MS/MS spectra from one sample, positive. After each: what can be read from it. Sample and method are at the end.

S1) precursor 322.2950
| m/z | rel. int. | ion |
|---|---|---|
| 89.060 | 999 |  |
| 151.097 | 794 | C6H15O4+ |
| 133.086 | 287 |  |
| 305.269 | 191 | C17H37O4+ loss of NH3 |
| 85.102 | 177 | C6H13+ |
| 107.071 | 63 | C4H11O3+ |
| 243.232 | 21 |  |
-> [M+NH4]+ of C17H36O4; a weak lead is 2-[2-(2-undecoxyethoxy)ethoxy]ethanol, CCCCCCCCCCCOCCOCCOCCO or something close to it. Estimated probability 0.69. Observed at 639 s.
Structure candidates for C17H36O4 [M+NH4]+, most likely first: 2-[2-(2-undecoxyethoxy)ethoxy]ethanol, CCCCCCCCCCCOCCOCCOCCO 69%; 2-[2-[2-(9-methyldecoxy)ethoxy]ethoxy]ethanol, CC(C)CCCCCCCCOCCOCCOCCO 7%; none of these 24%

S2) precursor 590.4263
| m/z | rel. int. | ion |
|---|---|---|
| 89.060 | 999 |  |
| 133.086 | 739 |  |
| 291.232 | 401 | C19H31O2+ |
| 121.065 | 274 | C8H9O+ |
| 247.206 | 267 | C17H27O+ |
| 85.102 | 196 | C6H13+ |
| 165.091 | 176 | C10H13O2+ |
| 147.080 | 155 | C10H11O+ |
| 177.113 | 143 |  |
| 573.401 | 139 | C31H57O9+ loss of NH3 |
| 87.045 | 125 | C4H7O2+ |
| 149.097 | 118 | C10H13O+ |
| 135.081 | 78 | C9H11O+ |
| 209.117 | 68 |  |
| 447.261 | 65 | C22H39O9+ |
| 335.257 | 64 |  |
| 131.071 | 57 | C6H11O3+ |
| 163.112 | 55 | C11H15O+ |
| 93.071 | 53 | C7H9+ |
| 119.086 | 38 |  |
| 161.096 | 37 |  |
| 107.086 | 37 |  |
-> [M+NH4]+ of C31H56O9; a weak lead is CCCCCCCCCc1ccc(OCCOCCOCCOCCOCCOCCOCCOCCO)cc1 or something close to it. Likely class: Phenol ethers. Estimated probability 0.52. Observed at 639 s.
Structure candidates for C31H56O9 [M+NH4]+, most likely first: CCCCCCCCCc1ccc(OCCOCCOCCOCCOCCOCCOCCOCCO)cc1 30%; CCCCCCC(C)(C)c1ccc(OCCOCCOCCOCCOCCOCCOCCOCCO)cc1 20%; none of these 50%

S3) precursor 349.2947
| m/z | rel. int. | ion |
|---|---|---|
| 89.060 | 999 |  |
| 133.086 | 336 |  |
| 317.210 | 284 |  |
| 95.086 | 238 | C7H11+ |
| 331.229 | 211 |  |
| 133.101 | 210 | C10H13+ |
| 195.122 | 175 |  |
| 299.201 | 170 |  |
| 145.101 | 169 | C11H13+ |
| 85.102 | 167 | C6H13+ |
| 81.070 | 166 | C6H9+ |
| 107.086 | 164 | C8H11+ |
| 157.102 | 154 |  |
| 119.086 | 152 | C9H11+ |
| 121.101 | 151 | C9H13+ |
| 183.117 | 150 |  |
| 257.153 | 148 |  |
| 197.133 | 143 |  |
| 105.070 | 141 | C8H9+ |
| 147.117 | 136 | C11H15+ |
| 93.071 | 135 | C7H9+ |
| 111.045 | 134 | C6H7O2+ |
-> C19H41O5+; most likely C19H40O5 as [M+H]+. No structure assigned. Likely class: Organooxygen compounds. This scan alone may not settle the call. Estimated probability 0.92. Observed at 639 s.
Structure candidates for C19H40O5 [M+H]+, most likely first: 2-[2-[2-(2-undecoxyethoxy)ethoxy]ethoxy]ethanol, CCCCCCCCCCCOCCOCCOCCOCCO 24%; none of these 76%

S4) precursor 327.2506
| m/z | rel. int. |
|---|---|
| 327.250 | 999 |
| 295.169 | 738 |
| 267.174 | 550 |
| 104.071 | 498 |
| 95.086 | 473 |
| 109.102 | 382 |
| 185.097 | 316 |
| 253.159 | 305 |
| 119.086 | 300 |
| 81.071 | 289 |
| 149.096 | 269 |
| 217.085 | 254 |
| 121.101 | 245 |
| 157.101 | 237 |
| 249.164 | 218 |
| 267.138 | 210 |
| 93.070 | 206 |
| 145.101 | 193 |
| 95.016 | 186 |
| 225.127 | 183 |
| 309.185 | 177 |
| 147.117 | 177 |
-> The ion is C17H36NaO4+. Another ion of the same compound would help confirm this. Observed at 640 s.

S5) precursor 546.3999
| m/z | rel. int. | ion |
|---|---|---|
| 89.060 | 999 |  |
| 133.086 | 752 |  |
| 121.065 | 390 | C8H9O+ |
| 291.232 | 367 | C19H31O2+ |
| 247.206 | 271 | C17H27O+ |
| 165.091 | 267 | C10H13O2+ |
| 85.102 | 201 | C6H13+ |
| 403.233 | 190 | C20H35O8+ |
| 529.373 | 163 |  |
| 147.081 | 160 | C10H11O+ |
| 177.113 | 159 |  |
| 209.117 | 138 | C12H17O3+ |
| 149.097 | 114 | C10H13O+ |
| 87.045 | 105 | C4H7O2+ |
| 135.080 | 93 | C9H11O+ |
| 335.259 | 83 |  |
| 466.249 | 78 |  |
| 93.070 | 74 | C7H9+ |
| 163.112 | 70 | C11H15O+ |
| 107.086 | 62 | C8H11+ |
| 119.086 | 54 | C9H11+ |
| 95.086 | 50 | C7H11+ |
-> [M+NH4]+ of C29H52O8; a weak lead is CCCCCCCCCc1ccc(OCCOCCOCCOCCOCCOCCOCCO)cc1 or something close to it. Likely class: Benzene and substituted derivatives. Estimated probability 0.52. Observed at 640 s.
Structure candidates for C29H52O8 [M+NH4]+, most likely first: CCCCCCCCCc1ccc(OCCOCCOCCOCCOCCOCCOCCO)cc1 22%; CCCCCCC(C)(C)c1ccc(OCCOCCOCCOCCOCCOCCOCCO)cc1 18%; none of these 60%

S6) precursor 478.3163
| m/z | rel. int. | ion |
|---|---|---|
| 369.243 | 999 | C24H33O3+ |
| 351.232 | 491 | C24H31O2+ |
| 199.112 | 175 | C14H15O+ |
| 254.116 | 171 | C13H18O5+• |
| 109.102 | 169 | C8H13+ |
| 429.273 | 162 |  |
| 107.086 | 157 | C8H11+ |
| 237.090 | 156 |  |
| 119.086 | 154 | C9H11+ |
| 99.045 | 152 | C5H7O2+ |
| 121.101 | 144 | C9H13+ |
| 135.117 | 140 | C10H15+ |
| 95.086 | 140 | C7H11+ |
| 133.102 | 134 | C10H13+ |
| 93.071 | 124 | C7H9+ |
| 175.112 | 118 | C12H15O+ |
| 145.101 | 117 | C11H13+ |
| 461.251 | 114 |  |
| 173.097 | 107 | C12H13O+ |
| 157.102 | 107 | C12H13+ |
| 81.071 | 106 | C6H9+ |
| 411.255 | 100 | C26H35O4+ loss of CH9NO2 |
-> C27H44NO6+; most likely C27H40O6 as [M+NH4]+. No structure assigned. Estimated probability 0.84. Observed at 641 s.

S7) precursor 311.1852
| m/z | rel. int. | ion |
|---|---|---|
| 293.247 | 999 |  |
| 209.117 | 893 |  |
| 237.111 | 714 |  |
| 95.086 | 580 | C7H11+ |
| 121.102 | 434 | C9H13+ |
| 109.102 | 379 | C8H13+ |
| 81.071 | 377 | C6H9+ |
| 135.117 | 318 | C10H15+ |
| 275.236 | 289 |  |
| 107.086 | 281 | C8H11+ |
| 251.144 | 261 |  |
| 97.065 | 214 | C6H9O+ |
| 93.070 | 203 | C7H9+ |
| 83.086 | 185 | C6H11+ |
| 119.086 | 171 | C9H11+ |
| 133.101 | 155 | C10H13+ |
| 79.055 | 146 | C6H7+ |
| 123.117 | 142 | C9H15+ |
| 251.180 | 135 |  |
| 147.117 | 130 | C11H15+ |
| 255.123 | 129 | C13H19O5+ loss of C4H8 |
| 161.132 | 125 | C12H17+ |
-> C17H27O5+; most likely C17H26O5 as [M+H]+. No structure assigned. Estimated probability 0.90. Observed at 642 s.

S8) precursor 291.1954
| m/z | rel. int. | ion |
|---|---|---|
| 203.107 | 999 | C13H15O2+ loss of C5H12O |
| 147.044 | 615 | C9H7O2+ |
| 259.169 | 599 | C17H23O2+ loss of CH4O |
| 235.132 | 471 |  |
| 179.070 | 362 | C10H11O3+ |
| 95.086 | 236 | C7H11+ |
| 93.070 | 214 | C7H9+ |
| 273.222 | 192 |  |
| 109.102 | 188 | C8H13+ |
| 107.086 | 183 | C8H11+ |
| 85.065 | 180 | C5H9O+ |
| 135.117 | 172 | C10H15+ |
| 255.211 | 160 |  |
| 291.198 | 155 | C18H27O3+ precursor |
| 119.086 | 151 | C9H11+ |
| 199.149 | 150 | C15H19+ loss of C3H8O3 |
| 157.102 | 139 | C12H13+ |
| 249.186 | 135 | C16H25O2+ loss of C2H2O |
| 133.101 | 135 | C10H13+ |
| 255.175 | 128 | C18H23O+ loss of 2 H2O |
| 231.175 | 126 | C16H23O+ loss of C2H4O2 |
| 213.164 | 126 |  |
-> [M+H]+ of C18H26O3; a weak lead is COC(=O)C=Cc1cc(C(C)(C)C)c(O)c(C(C)(C)C)c1 or something close to it. Estimated probability 0.51. Observed at 643 s.
Structure candidates for C18H26O3 [M+H]+, most likely first: COC(=O)C=Cc1cc(C(C)(C)C)c(O)c(C(C)(C)C)c1 27%; COC(=O)C=Cc1cc(C(C)(C)C)cc(C(C)(C)C)c1O 3%; none of these 70%

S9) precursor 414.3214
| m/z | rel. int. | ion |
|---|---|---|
| 323.165 | 999 |  |
| 121.065 | 944 | C8H9O+ |
| 271.154 | 941 | C14H23O5+ |
| 89.060 | 593 |  |
| 165.091 | 570 | C10H13O2+ |
| 133.086 | 324 |  |
| 99.045 | 238 | C5H7O2+ |
| 85.102 | 199 | C6H13+ |
| 397.294 | 185 |  |
| 93.070 | 182 | C7H9+ |
| 337.178 | 162 |  |
| 95.086 | 134 | C7H11+ |
| 119.086 | 133 | C9H11+ |
| 209.117 | 122 | C12H17O3+ |
| 291.232 | 117 |  |
| 397.239 | 116 |  |
| 109.102 | 113 | C8H13+ |
| 365.214 | 110 |  |
| 297.298 | 103 |  |
| 121.102 | 102 | C9H13+ |
| 147.081 | 102 | C10H11O+ |
| 396.421 | 102 |  |
-> C23H44NO5+; most likely C23H40O5 as [M+NH4]+. No structure assigned. Estimated probability 0.94. Observed at 644 s.
Structure candidates for C23H40O5 [M+NH4]+, most likely first: nonoxynol 4, CCCCCCCCCc1ccc(OCCOCCOCCOCCO)cc1 30%; CCCCCCC(C)(C)c1ccc(OCCOCCOCCOCCO)cc1 4%; none of these 66%

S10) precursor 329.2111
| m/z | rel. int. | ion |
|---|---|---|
| 187.112 | 999 | C13H15O+ |
| 329.212 | 625 | C21H29O3+ precursor |
| 129.018 | 363 |  |
| 269.190 | 233 | C19H25O+ loss of C2H4O2 |
| 273.148 | 202 | C17H21O3+ loss of C4H8 |
| 297.186 | 195 | C20H25O2+ loss of CH4O |
| 217.086 | 164 | C13H13O3+ |
| 139.003 | 127 |  |
| 227.143 | 108 | C16H19O+ |
| 157.013 | 106 |  |
| 213.127 | 102 |  |
| 199.112 | 93 | C14H15O+ |
| 95.086 | 84 | C7H11+ |
| 171.081 | 70 | C12H11O+ |
| 255.175 | 68 | C18H23O+ loss of C3H6O2 |
| 185.081 | 64 |  |
| 81.071 | 60 | C6H9+ |
| 107.086 | 59 | C8H11+ |
| 121.102 | 57 | C9H13+ |
| 171.117 | 54 | C13H15+ |
| 233.154 | 54 | C15H21O2+ loss of C6H8O |
| 297.150 | 54 |  |
-> C21H29O3+; most likely C21H28O3 as [M+H]+. No structure assigned. Estimated probability 0.75. Observed at 644 s.
Structure candidates for C21H28O3 [M+H]+, most likely first: methyl 7-oxodehydroabietate, COC(=O)C1(C)CCCC2(C)c3ccc(C(C)C)cc3C(=O)CC12 27%; none of these 73%

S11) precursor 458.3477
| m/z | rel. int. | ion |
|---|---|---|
| 121.065 | 999 | C8H9O+ |
| 89.060 | 791 |  |
| 315.180 | 781 |  |
| 133.086 | 560 |  |
| 165.091 | 516 | C10H13O2+ |
| 93.070 | 244 | C7H9+ |
| 247.205 | 217 |  |
| 209.117 | 171 |  |
| 95.086 | 156 | C7H11+ |
| 121.101 | 132 | C9H13+ |
| 85.102 | 127 | C6H13+ |
| 81.071 | 120 | C6H9+ |
| 119.086 | 120 | C9H11+ |
| 109.102 | 117 | C8H13+ |
| 291.233 | 115 |  |
| 133.101 | 114 | C10H13+ |
| 409.239 | 111 |  |
| 147.081 | 110 | C10H11O+ |
| 175.112 | 104 | C12H15O+ |
| 107.086 | 101 | C8H11+ |
| 149.097 | 100 | C10H13O+ |
| 441.262 | 92 |  |
-> [M+NH4]+ of C25H44O6; a weak lead is CCCCCCCCCc1ccc(OCCOCCOCCOCCOCCO)cc1 or something close to it. Estimated probability 0.51. Observed at 645 s.
Structure candidates for C25H44O6 [M+NH4]+, most likely first: CCCCCCC(C)(C)c1ccc(OCCOCCOCCOCCOCCO)cc1 28%; CCCCCCCCCc1ccc(OCCOCCOCCOCCOCCO)cc1 14%; none of these 58%

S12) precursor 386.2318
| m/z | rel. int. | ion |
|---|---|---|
| 297.279 | 999 |  |
| 325.329 | 646 |  |
| 107.050 | 444 | C7H7O+ |
| 386.233 | 310 | C23H32NO4+ precursor |
| 95.086 | 301 | C7H11+ |
| 368.390 | 299 |  |
| 309.186 | 277 | C21H25O2+ loss of C2H7NO2 |
| 109.101 | 262 | C8H13+ |
| 337.179 | 207 |  |
| 81.071 | 187 | C6H9+ |
| 133.065 | 187 | C9H9O+ |
| 107.086 | 160 | C8H11+ |
| 123.117 | 157 | C9H15+ |
| 269.267 | 148 |  |
| 121.102 | 139 | C9H13+ |
| 163.112 | 137 | C11H15O+ |
| 299.141 | 135 |  |
| 83.086 | 134 | C6H11+ |
| 337.217 | 132 |  |
| 133.101 | 130 | C10H13+ |
| 191.107 | 120 | C12H15O2+ |
| 354.212 | 119 |  |
-> C23H32NO4+; most likely C23H28O4 as [M+NH4]+. No structure assigned. This scan alone may not settle the call. Estimated probability 0.78. Observed at 646 s.

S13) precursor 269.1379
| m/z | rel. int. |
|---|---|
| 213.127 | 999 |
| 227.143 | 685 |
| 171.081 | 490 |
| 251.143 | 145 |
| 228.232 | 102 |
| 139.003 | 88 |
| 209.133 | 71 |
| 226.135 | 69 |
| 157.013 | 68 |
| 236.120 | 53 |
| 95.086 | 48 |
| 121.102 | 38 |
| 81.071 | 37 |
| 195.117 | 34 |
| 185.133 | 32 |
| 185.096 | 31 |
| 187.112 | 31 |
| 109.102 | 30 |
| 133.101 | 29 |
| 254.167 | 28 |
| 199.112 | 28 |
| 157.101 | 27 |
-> The ion is C14H21O5+. Another ion of the same compound would help confirm this. Observed at 647 s.

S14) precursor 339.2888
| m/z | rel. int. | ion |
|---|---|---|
| 279.174 | 999 |  |
| 321.280 | 509 | C21H37O2+ loss of H2O |
| 307.169 | 449 |  |
| 109.102 | 383 | C8H13+ |
| 95.086 | 324 | C7H11+ |
| 264.151 | 307 |  |
| 123.117 | 298 | C9H15+ |
| 121.101 | 267 | C9H13+ |
| 137.096 | 211 | C9H13O+ |
| 151.148 | 209 | C11H19+ |
| 107.086 | 180 | C8H11+ |
| 81.071 | 174 | C6H9+ |
| 135.117 | 166 | C10H15+ |
| 137.133 | 151 | C10H17+ |
| 265.158 | 134 |  |
| 149.132 | 129 | C11H17+ |
| 83.086 | 120 | C6H11+ |
| 119.086 | 118 | C9H11+ |
| 133.101 | 115 | C10H13+ |
| 93.070 | 113 | C7H9+ |
| 123.081 | 99 | C8H11O+ |
| 303.268 | 97 |  |
-> The ion is C21H39O3+. Estimated probability 0.99. Observed at 647 s.

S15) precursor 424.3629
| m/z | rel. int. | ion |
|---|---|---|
| 89.060 | 999 |  |
| 133.086 | 637 |  |
| 239.149 | 421 | C10H23O6+ |
| 407.337 | 220 | C22H47O6+ loss of NH3 |
| 85.102 | 168 | C6H13+ |
| 177.112 | 107 |  |
| 151.097 | 57 | C6H15O4+ |
| 195.123 | 35 |  |
| 257.248 | 33 |  |
| 97.102 | 28 |  |
| 107.071 | 27 |  |
| 99.118 | 24 |  |
| 221.117 | 20 |  |
-> Likely Laureth-5, CCCCCCCCCCCCOCCOCCOCCOCCOCCO or a close isomer (C22H46O6, [M+NH4]+). Likely class: Organooxygen compounds. Estimated probability 0.82. Observed at 648 s.
Structure candidates for C22H46O6 [M+NH4]+, most likely first: Laureth-5, CCCCCCCCCCCCOCCOCCOCCOCCOCCO 82%; none of these 18%

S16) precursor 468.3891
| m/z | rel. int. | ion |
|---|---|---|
| 89.060 | 999 |  |
| 133.086 | 549 |  |
| 283.175 | 359 | C12H27O7+ |
| 85.102 | 170 | C6H13+ |
| 177.112 | 170 |  |
| 451.362 | 122 |  |
| 119.086 | 54 | C9H11+ |
| 121.102 | 50 | C9H13+ |
| 109.102 | 46 | C8H13+ |
| 81.070 | 42 | C6H9+ |
| 93.070 | 42 | C7H9+ |
| 195.122 | 42 |  |
| 95.086 | 42 | C7H11+ |
| 107.086 | 42 | C8H11+ |
| 159.117 | 36 |  |
| 111.117 | 36 |  |
| 161.096 | 35 |  |
| 171.118 | 33 |  |
| 145.102 | 32 |  |
| 117.091 | 31 |  |
| 199.149 | 31 |  |
| 147.117 | 30 |  |
-> C24H54NO7+; most likely C24H50O7 as [M+NH4]+. No structure assigned. Likely class: Organooxygen compounds. Estimated probability 0.80. Observed at 648 s.
Structure candidates for C24H50O7 [M+NH4]+, most likely first: Hexaethylene glycol monododecyl ether, CCCCCCCCCCCCOCCOCCOCCOCCOCCOCCO 38%; CCCCCCCCCCC(C)OCCOCCOCCOCCOCCOCCO (in silico) 5%; none of these 57%

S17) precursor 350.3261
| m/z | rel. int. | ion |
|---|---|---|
| 151.097 | 999 | C6H15O4+ |
| 89.060 | 778 |  |
| 85.102 | 554 | C6H13+ |
| 133.086 | 258 |  |
| 333.305 | 230 |  |
| 308.201 | 198 |  |
| 101.060 | 142 | C5H9O2+ |
| 235.206 | 92 |  |
| 107.071 | 74 | C4H11O3+ |
| 95.086 | 65 | C7H11+ |
| 93.070 | 61 | C7H9+ |
| 81.070 | 59 | C6H9+ |
| 87.045 | 55 | C4H7O2+ |
| 185.154 | 54 | C11H21O2+ |
| 290.190 | 53 |  |
| 121.101 | 48 | C9H13+ |
| 135.117 | 45 | C10H15+ |
| 336.195 | 45 |  |
| 103.076 | 45 | C5H11O2+ |
| 103.040 | 43 | C4H7O3+ |
| 234.128 | 41 |  |
| 99.117 | 37 |  |
-> [M+NH4]+ of C19H40O4; a weak lead is 2-[2-(2-tridecoxyethoxy)ethoxy]ethanol, CCCCCCCCCCCCCOCCOCCOCCO or something close to it. Likely class: Organooxygen compounds. Estimated probability 0.54. Observed at 649 s.
Structure candidates for C19H40O4 [M+NH4]+, most likely first: 2-[2-(2-tridecoxyethoxy)ethoxy]ethanol, CCCCCCCCCCCCCOCCOCCOCCO 54%; none of these 46%

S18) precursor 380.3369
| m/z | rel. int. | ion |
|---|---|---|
| 89.060 | 999 |  |
| 195.123 | 579 | C8H19O5+ |
| 133.086 | 490 |  |
| 363.310 | 371 | C20H43O5+ loss of NH3 |
| 85.102 | 168 | C6H13+ |
| 177.112 | 91 |  |
| 151.097 | 76 | C6H15O4+ |
| 107.071 | 50 | C4H11O3+ |
| 97.101 | 24 |  |
| 83.086 | 21 |  |
-> Likely 3,6,9,12-Tetraoxatetracosan-1-ol, CCCCCCCCCCCCOCCOCCOCCOCCO or a close isomer (C20H42O5, [M+NH4]+). Likely class: Organooxygen compounds. Estimated probability 0.83. Observed at 649 s.
Structure candidates for C20H42O5 [M+NH4]+, most likely first: 3,6,9,12-Tetraoxatetracosan-1-ol, CCCCCCCCCCCCOCCOCCOCCOCCO 83%; 2-[2-[2-[2-(3-methylundecoxy)ethoxy]ethoxy]ethoxy]ethanol, CCCCCCCCC(C)CCOCCOCCOCCOCCO 6%; none of these 11%

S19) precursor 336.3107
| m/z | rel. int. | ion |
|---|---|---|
| 89.060 | 999 |  |
| 151.097 | 978 | C6H15O4+ |
| 133.086 | 280 |  |
| 319.284 | 189 |  |
| 85.102 | 182 | C6H13+ |
| 107.071 | 55 | C4H11O3+ |
| 95.086 | 24 |  |
| 97.102 | 24 |  |
| 117.055 | 23 |  |
| 109.101 | 22 |  |
-> Likely Triethylene Glycol Monododecyl Ether, CCCCCCCCCCCCOCCOCCOCCO or a close isomer (C18H38O4, [M+NH4]+). Likely class: Organooxygen compounds. Estimated probability 0.72. Observed at 649 s.
Structure candidates for C18H38O4 [M+NH4]+, most likely first: Triethylene Glycol Monododecyl Ether, CCCCCCCCCCCCOCCOCCOCCO 72%; 2-[2-[2-(10-methylundecoxy)ethoxy]ethoxy]ethanol, CC(C)CCCCCCCCCOCCOCCOCCO 6%; 2-[2-[2-(3-methylundecoxy)ethoxy]ethoxy]ethanol, CCCCCCCCC(C)CCOCCOCCOCCO 5%; 2-[2-[2-(9-methylundecoxy)ethoxy]ethoxy]ethanol, CCC(C)CCCCCCCCOCCOCCOCCO 4%; 2-[2-[2-(5-methylundecoxy)ethoxy]ethoxy]ethanol, CCCCCCC(C)CCCCOCCOCCOCCO 3%; none of these 10%

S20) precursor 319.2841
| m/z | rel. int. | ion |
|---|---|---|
| 89.060 | 999 |  |
| 151.097 | 382 | C6H15O4+ |
| 85.102 | 277 | C6H13+ |
| 283.205 | 266 |  |
| 133.086 | 196 |  |
| 95.086 | 185 | C7H11+ |
| 81.071 | 137 | C6H9+ |
| 265.195 | 136 |  |
| 301.217 | 131 |  |
| 109.102 | 120 | C8H13+ |
| 287.201 | 118 |  |
| 121.102 | 108 | C9H13+ |
| 161.096 | 105 |  |
| 203.143 | 105 |  |
| 107.086 | 95 | C8H11+ |
| 185.133 | 95 |  |
| 133.102 | 92 | C10H13+ |
| 171.117 | 83 |  |
| 259.207 | 82 |  |
| 227.144 | 73 |  |
| 189.128 | 73 |  |
| 123.081 | 69 | C8H11O+ |
-> [M+H]+ of C18H38O4; a weak lead is Triethylene Glycol Monododecyl Ether, CCCCCCCCCCCCOCCOCCOCCO or something close to it. This scan alone may not settle the call. Estimated probability 0.66. Observed at 650 s.

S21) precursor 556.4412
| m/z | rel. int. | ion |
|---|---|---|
| 89.060 | 999 | C4H9O2+ |
| 133.086 | 519 | C6H13O3+ |
| 85.102 | 164 | C6H13+ |
| 177.112 | 153 | C8H17O4+ |
| 539.416 | 68 | C28H59O9+ loss of NH3 |
| 257.247 | 64 | C16H33O2+ |
| 117.091 | 57 | C6H13O2+ |
| 87.045 | 49 | C4H7O2+ |
| 97.102 | 41 | C7H13+ |
| 371.228 | 40 | C16H35O9+ |
| 301.274 | 36 |  |
| 111.117 | 29 |  |
| 221.138 | 27 |  |
| 99.117 | 23 |  |
| 131.070 | 20 |  |
-> [M+NH4]+ of C28H58O9; a weak lead is Octaethylene glycol monododecyl ether, CCCCCCCCCCCCOCCOCCOCCOCCOCCOCCOCCOCCO or something close to it. Likely class: Organooxygen compounds. Estimated probability 0.53. Observed at 650 s.
Structure candidates for C28H58O9 [M+NH4]+, most likely first: Octaethylene glycol monododecyl ether, CCCCCCCCCCCCOCCOCCOCCOCCOCCOCCOCCOCCO 35%; none of these 65%

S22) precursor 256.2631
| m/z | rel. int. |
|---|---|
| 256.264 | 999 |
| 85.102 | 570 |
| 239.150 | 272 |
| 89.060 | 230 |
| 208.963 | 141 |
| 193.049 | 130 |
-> The ion is C16H34NO+. Observed at 653 s.

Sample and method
Source given for the study: environmental samples
Acquired on: Q Exactive
Preparation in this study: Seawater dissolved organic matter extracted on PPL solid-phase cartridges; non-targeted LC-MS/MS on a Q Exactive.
Extract: PPL solid-phase extraction
Setting: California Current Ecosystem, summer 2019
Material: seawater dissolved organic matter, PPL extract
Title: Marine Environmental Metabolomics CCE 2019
